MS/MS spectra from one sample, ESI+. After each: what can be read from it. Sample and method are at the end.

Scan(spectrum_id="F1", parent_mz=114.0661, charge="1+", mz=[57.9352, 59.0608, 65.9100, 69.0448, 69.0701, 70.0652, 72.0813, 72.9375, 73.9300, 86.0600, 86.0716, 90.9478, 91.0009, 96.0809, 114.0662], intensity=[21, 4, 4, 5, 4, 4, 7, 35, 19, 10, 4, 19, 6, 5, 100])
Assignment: Composition C4H8N3O+; not identified further. Observed at 568 s.

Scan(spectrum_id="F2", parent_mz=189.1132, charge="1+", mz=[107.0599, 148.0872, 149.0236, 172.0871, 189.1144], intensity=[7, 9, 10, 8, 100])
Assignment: Composition C10H13N4+; not identified further. Observed at 570 s.
Assigned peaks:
m/z 189.1144 C10H13N4+ (precursor)
m/z 172.0871 C10H10N3+
m/z 148.0872 C8H10N3+
m/z 107.0599 C6H7N2+

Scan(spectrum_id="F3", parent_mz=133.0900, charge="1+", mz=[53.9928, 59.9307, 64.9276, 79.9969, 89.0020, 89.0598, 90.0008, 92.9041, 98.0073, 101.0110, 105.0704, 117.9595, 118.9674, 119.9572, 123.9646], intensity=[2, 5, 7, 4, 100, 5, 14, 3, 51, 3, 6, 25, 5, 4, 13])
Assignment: Small ions: 105.0704 C8H9+. Observed at 572 s.

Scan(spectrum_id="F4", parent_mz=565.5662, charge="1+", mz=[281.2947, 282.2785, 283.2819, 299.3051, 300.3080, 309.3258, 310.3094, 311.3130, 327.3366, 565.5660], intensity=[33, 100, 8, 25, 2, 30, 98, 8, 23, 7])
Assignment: [M+H]+ of C36H72N2O2; probably N-[2-(hexadecanoylamino)ethyl]octadecanamide, CCCCCCCCCCCCCCCCCC(=O)NCCNC(=O)CCCCCCCCCCCCCCC or a near isomer. Observed at 572 s.
Assigned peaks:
m/z 565.5660 C36H73N2O2+ (precursor)
m/z 327.3366 C20H43N2O+
m/z 310.3094 C20H40NO+
m/z 309.3258 C20H41N2+
m/z 299.3051 C18H39N2O+
m/z 282.2785 C18H36NO+
m/z 281.2947 C18H37N2+
Candidates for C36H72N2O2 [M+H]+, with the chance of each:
N-[2-(hexadecanoylamino)ethyl]octadecanamide, CCCCCCCCCCCCCCCCCC(=O)NCCNC(=O)CCCCCCCCCCCCCCC: 0.73
other: 0.27

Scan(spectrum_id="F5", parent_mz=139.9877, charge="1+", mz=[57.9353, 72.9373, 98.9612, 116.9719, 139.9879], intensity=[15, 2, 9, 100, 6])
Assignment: Likely inorganic or metal-containing ion. Observed at 566 s.

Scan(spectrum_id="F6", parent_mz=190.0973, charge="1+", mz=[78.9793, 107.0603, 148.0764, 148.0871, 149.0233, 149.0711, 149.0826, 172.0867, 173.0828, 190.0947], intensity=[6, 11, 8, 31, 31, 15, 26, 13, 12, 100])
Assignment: Neutral losses: H2O to 172.0867, C2H2O to 148.0871. Small ions: 172.0867 C10H10N3+, 148.0871 C8H10N3+, 107.0603 C6H7N2+. Observed at 562 s.

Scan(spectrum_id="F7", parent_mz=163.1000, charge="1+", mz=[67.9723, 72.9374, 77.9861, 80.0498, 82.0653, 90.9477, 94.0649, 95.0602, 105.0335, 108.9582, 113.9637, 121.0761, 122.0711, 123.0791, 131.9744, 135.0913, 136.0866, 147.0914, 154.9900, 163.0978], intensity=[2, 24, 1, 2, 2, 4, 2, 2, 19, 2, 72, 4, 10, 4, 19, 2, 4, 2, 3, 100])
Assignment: Unassigned. Observed at 557 s.

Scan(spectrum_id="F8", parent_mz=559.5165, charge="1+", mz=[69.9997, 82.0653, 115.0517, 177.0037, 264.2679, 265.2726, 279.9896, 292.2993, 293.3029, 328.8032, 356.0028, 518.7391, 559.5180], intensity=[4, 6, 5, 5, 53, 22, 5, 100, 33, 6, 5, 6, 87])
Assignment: [M+Na]+ of C34H68N2O2; a weak lead is N-[2-(hexadecanoylamino)ethyl]hexadecanamide, CCCCCCCCCCCCCCCC(=O)NCCNC(=O)CCCCCCCCCCCCCCC or something close to it. Likely class: Fatty Acyls. This ion alone may not settle the call. Observed at 562 s.
Assigned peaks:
m/z 559.5180 C34H68N2NaO2+ (precursor)
m/z 292.2993 C20H38N+
m/z 264.2679 C18H34N+
m/z 82.0653 C5H8N+

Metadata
Sample origin: Mus musculus
Acquired on: Q Exactive
Preparation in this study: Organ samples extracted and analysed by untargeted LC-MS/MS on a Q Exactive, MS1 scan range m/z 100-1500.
Sample metadata: sex: female; material: heart
Project: ABX 3D Mouse Plates 22-28
